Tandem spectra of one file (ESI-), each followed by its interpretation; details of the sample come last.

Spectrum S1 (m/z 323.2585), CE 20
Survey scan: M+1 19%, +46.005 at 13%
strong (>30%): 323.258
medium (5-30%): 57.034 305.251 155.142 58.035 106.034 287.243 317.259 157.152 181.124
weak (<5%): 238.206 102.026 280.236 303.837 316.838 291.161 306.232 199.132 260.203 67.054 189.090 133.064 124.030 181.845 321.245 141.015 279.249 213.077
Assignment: Best ion formula, uncertain: C20H35O3-. RT 95 s.

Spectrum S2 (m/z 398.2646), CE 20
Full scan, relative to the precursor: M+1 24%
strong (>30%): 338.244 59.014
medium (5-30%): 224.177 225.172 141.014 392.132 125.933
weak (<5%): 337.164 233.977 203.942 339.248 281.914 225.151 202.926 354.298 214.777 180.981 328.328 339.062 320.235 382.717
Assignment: Precursor loses C2H4O2 to 338.244. Low-mass fragments fit 59.014 C2H3O2-. Candidate ion formulas, none certain: C20H36N3O5- 0.38. RT 90 s.

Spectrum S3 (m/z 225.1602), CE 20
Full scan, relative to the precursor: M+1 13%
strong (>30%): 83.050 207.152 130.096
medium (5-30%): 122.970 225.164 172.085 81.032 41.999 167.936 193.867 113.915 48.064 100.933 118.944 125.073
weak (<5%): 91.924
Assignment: Best ion formula, uncertain: C12H21N2O2-. RT 87 s.

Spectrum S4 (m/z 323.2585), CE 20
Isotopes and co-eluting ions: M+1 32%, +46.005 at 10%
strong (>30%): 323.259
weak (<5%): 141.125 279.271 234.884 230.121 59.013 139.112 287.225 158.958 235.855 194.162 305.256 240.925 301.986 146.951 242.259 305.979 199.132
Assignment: Best ion formula, uncertain: C20H35O3-. RT 99 s.

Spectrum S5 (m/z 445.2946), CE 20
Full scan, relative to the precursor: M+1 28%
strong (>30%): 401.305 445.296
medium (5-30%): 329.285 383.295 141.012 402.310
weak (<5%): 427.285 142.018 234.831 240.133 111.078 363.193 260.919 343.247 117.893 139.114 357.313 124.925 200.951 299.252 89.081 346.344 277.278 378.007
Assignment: Composition C27H41O5-; not identified further. This scan alone may not settle the call. (p = 0.93). RT 96 s.
Candidates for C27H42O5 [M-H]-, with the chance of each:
  CC1CC(C(=O)O)OC2C1C1(C)CCC34CC35CCC(O)C(C)(C)C5CCC4C1(C)C2O 0.11
  none of these 0.89
Assigned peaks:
  445.296 = C27H41O5- (precursor)
  401.305 = C26H41O3- loss of CO2
  383.295 = C26H39O2- loss of CH2O3
  329.285 = C23H37O- loss of C4H4O4

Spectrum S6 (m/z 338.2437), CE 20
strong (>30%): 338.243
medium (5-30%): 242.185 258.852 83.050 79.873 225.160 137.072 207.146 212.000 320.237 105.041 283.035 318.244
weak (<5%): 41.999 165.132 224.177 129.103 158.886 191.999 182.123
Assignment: Best ion formula, uncertain: C18H32N3O3-. RT 90 s.

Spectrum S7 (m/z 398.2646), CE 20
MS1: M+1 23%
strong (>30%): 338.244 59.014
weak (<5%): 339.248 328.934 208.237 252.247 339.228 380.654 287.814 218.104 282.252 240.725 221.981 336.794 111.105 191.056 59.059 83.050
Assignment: Best ion formula, uncertain: C20H36N3O5-. (p = 0.89). RT 95 s.
Assigned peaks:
  338.244 = C18H32N3O3- loss of C2H4O2
  59.014 = C2H3O2-

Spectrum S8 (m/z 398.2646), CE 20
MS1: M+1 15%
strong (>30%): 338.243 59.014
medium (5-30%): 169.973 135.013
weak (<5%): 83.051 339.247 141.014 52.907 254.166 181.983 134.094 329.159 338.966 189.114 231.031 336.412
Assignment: Best ion formula, uncertain: C20H36N3O5-. (p = 0.89). RT 99 s.
Assigned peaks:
  338.243 = C18H32N3O3- loss of C2H4O2
  83.051 = C5H7O-
  59.014 = C2H3O2-

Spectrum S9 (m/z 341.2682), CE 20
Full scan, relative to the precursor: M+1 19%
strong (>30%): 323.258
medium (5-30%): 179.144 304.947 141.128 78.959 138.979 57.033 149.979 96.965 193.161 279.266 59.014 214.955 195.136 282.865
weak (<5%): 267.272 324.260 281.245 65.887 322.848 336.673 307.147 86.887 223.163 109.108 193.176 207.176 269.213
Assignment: Best ion formula, uncertain: C20H37O4-. (p = 0.84). RT 99 s.
Assigned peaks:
  323.258 = C20H35O3- loss of H2O
  179.144 = C12H19O- loss of C8H18O3
  141.128 = C9H17O-
  59.014 = C2H3O2-

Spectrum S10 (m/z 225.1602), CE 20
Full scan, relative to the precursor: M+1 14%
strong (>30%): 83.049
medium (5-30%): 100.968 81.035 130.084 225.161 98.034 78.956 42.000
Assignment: Best ion formula, uncertain: C12H21N2O2-. This scan alone may not settle the call. RT 91 s.

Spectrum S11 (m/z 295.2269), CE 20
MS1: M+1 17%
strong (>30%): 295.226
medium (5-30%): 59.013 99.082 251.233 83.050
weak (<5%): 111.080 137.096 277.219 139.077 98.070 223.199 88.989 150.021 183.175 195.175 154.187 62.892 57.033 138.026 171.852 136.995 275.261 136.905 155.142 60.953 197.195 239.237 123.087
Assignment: Composition C18H31O3-; not identified further. RT 97 s.

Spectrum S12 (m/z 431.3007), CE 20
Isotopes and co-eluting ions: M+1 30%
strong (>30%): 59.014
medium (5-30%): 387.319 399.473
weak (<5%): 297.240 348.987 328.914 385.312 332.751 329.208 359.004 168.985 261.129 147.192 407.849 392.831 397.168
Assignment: Best ion formula, uncertain: C23H43O7-. (p = 0.69). RT 96 s.
Assigned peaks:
  59.014 = C2H3O2-

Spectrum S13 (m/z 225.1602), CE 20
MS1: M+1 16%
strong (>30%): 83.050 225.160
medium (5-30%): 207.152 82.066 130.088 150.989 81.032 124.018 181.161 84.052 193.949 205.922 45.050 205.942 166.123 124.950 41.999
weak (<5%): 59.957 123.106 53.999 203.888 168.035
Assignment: Ion C12H21N2O2-, likely [M-H]- of C12H22N2O2; structure open. RT 100 s.

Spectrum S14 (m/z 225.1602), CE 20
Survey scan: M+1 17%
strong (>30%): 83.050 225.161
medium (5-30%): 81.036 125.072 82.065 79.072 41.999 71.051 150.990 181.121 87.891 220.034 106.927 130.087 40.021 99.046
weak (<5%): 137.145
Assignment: Best ion formula, uncertain: C12H21N2O2-. RT 95 s.

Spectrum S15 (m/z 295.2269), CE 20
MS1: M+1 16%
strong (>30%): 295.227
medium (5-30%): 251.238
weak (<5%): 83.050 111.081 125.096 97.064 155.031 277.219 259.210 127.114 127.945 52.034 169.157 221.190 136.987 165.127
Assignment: Composition C18H31O3-; not identified further. RT 88 s.

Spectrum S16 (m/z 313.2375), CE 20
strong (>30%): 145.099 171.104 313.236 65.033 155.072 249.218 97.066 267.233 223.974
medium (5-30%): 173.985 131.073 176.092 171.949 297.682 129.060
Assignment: Best ion formula, uncertain: C18H33O4-. Much of the strong signal is not assigned to this ion. RT 92 s.

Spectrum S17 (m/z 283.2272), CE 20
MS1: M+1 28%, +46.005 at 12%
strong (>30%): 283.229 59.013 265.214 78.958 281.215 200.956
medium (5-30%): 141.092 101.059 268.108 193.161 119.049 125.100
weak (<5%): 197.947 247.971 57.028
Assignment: Best ion formula, uncertain: C17H31O3-. RT 91 s.

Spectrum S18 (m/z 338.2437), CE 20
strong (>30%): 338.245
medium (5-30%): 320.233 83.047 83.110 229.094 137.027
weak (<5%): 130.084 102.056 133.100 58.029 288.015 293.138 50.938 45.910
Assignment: Precursor loses H2O to 320.233. Low-mass fragments fit 102.056 C4H8NO2-. RT 86 s.

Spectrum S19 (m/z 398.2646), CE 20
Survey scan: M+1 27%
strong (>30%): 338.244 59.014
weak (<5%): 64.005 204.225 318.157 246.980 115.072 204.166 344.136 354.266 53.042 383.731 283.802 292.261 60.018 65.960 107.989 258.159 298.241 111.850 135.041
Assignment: Best ion formula, uncertain: C20H36N3O5-. This scan alone may not settle the call. (p = 0.88). RT 86 s.
Assigned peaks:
  338.244 = C18H32N3O3- loss of C2H4O2
  59.014 = C2H3O2-

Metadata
Source given for the study: Mesocricetus auratus
Acquired on: Agilent 6545 QTOF
Sample: chromatography: Reversed phase; Agilent InfinityLab Poroshell 120 EC-C18 (100 x 3mm,2.7um); material: Brain
Study: Advanced Lipidomics Using UHPLC-ESI-QTOF-MS/MS Reveals Novel Lipids in Hibernating Syrian Hamsters
